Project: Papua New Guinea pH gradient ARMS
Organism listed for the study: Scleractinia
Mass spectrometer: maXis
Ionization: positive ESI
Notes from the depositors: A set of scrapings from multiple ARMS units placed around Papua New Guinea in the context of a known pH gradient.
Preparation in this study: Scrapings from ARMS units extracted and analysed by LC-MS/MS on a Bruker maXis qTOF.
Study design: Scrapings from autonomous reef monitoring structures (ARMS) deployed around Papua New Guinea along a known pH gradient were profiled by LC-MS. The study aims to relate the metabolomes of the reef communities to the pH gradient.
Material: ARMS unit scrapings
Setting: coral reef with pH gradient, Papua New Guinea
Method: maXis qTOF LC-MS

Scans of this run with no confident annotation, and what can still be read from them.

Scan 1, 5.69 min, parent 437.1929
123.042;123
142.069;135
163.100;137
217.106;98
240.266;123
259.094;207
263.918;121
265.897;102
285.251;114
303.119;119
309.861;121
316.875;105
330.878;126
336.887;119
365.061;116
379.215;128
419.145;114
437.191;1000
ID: Ion formula probably C24H30NaO6+. This ion alone may not settle the call. Much of the strong signal is not assigned to this ion.

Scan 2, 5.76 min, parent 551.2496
116.040;79
231.000;126 C4H7O11+
240.899;80
243.097;72
249.001;98
292.874;75
296.109;71
305.026;69
323.034;80
325.234;1000
326.235;325
341.047;191 C9H18NaO10S+
368.273;100
379.184;94
398.277;82
453.293;102
531.335;79
534.257;66
ID: Tentatively the lipid SQMG 14:0 (C23H44O11S, [M+Na]+). This scan alone may not settle the call.

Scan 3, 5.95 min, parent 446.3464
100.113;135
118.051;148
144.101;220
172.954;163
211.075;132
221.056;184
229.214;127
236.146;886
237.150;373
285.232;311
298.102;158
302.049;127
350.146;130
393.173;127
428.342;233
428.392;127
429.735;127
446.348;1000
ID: Ion formula probably C24H48NO6+.

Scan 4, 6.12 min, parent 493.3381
95.087;98 C7H11+
109.099;120 C8H13+
118.048;212
123.116;128 C9H15+
137.133;103 C10H17+
184.071;146
219.205;72
221.225;133 C16H29+
236.146;189
237.219;164 C16H29O+
239.236;341 C16H31O+
240.238;92
257.247;94 C16H33O2+
299.256;89 C18H35O3+ (loss of C7H14O6)
311.258;102 C19H35O3+ (loss of C6H14O6)
313.272;1000 C19H37O3+ (loss of C6H12O6)
314.274;134
407.270;193
ID: Ion formula probably C25H49O9+.

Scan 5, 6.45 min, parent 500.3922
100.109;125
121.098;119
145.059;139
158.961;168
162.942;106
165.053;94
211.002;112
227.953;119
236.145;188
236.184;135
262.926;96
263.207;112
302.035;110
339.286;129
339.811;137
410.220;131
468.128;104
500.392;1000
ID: Ion formula probably C28H54NO6+. This scan alone may not settle the call.

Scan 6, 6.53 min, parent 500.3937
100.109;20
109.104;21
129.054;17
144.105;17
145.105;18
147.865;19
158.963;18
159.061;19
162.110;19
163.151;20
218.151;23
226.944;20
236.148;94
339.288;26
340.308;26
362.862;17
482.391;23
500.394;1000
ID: Ion formula probably C28H54NO6+.

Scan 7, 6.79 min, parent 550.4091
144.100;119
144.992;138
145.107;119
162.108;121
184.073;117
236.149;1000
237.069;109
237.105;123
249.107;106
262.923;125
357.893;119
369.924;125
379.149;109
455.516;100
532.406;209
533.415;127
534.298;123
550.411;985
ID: Ion formula probably C32H56NO6+.

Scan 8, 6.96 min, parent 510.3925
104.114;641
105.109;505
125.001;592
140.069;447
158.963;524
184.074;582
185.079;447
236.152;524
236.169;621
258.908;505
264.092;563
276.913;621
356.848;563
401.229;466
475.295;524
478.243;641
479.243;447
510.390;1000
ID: Ion formula probably C26H57NO6P+.

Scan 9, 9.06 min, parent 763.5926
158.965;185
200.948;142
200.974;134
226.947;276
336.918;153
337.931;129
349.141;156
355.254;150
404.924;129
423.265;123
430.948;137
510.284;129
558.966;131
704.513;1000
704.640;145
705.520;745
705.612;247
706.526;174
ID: Ion formula probably C41H84N2O8P+. This scan alone may not settle the call.

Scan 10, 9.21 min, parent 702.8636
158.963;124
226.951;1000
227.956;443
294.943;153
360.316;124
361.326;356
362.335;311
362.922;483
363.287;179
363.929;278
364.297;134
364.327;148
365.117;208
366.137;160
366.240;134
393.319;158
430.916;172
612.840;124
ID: Likely salt cluster ion: C7H14O21P2Na9+. This scan alone may not settle the call.

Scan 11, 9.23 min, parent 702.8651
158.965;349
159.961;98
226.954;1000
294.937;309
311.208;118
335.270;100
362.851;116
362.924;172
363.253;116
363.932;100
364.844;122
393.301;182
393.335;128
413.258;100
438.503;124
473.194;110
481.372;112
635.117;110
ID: Likely salt cluster ion: C7H14O21P2Na9+. This scan alone may not settle the call.

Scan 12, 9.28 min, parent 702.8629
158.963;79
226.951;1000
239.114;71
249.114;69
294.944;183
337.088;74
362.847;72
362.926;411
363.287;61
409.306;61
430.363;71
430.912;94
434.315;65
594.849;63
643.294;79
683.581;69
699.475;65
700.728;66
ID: Likely salt cluster ion: C7H14O21P2Na9+. This scan alone may not settle the call.

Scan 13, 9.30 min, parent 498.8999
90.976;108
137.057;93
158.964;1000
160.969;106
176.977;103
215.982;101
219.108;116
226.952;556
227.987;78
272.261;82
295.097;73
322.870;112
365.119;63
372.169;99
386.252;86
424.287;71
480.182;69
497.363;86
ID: Likely inorganic or metal-containing ion.

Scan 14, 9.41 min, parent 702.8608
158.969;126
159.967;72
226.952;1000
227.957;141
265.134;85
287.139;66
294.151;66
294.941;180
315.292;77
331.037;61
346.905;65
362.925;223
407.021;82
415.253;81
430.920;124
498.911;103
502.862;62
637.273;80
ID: Likely salt cluster ion: C7H14O21P2Na9+. This scan alone may not settle the call.

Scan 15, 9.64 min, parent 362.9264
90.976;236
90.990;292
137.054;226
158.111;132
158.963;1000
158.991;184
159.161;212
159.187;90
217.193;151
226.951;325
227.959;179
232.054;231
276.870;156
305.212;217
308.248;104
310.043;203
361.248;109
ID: Likely inorganic or metal-containing ion. This scan alone may not settle the call.
